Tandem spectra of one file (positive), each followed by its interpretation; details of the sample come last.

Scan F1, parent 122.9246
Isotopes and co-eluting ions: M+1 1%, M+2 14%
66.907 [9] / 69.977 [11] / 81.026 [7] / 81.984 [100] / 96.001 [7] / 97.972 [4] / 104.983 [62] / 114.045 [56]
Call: Likely inorganic or metal-containing ion. Eluted at 315 s. Energy setting: 35.

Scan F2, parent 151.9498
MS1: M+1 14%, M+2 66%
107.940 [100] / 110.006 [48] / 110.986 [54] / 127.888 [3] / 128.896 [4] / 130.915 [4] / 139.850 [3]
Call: Likely inorganic or metal-containing ion. Eluted at 305 s. Energy setting: 35.

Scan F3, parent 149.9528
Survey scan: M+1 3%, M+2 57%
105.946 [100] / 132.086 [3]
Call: Likely inorganic or metal-containing ion. Eluted at 310 s. Energy setting: 35.

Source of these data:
Listed for the study as a whole: Physcomitrium patens, blank sample
Mass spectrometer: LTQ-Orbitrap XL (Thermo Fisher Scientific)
Sample: strain: Gransden; organism: Physcomitrium patens; treatment: 18O treatment; tissue: gametophore
Dataset: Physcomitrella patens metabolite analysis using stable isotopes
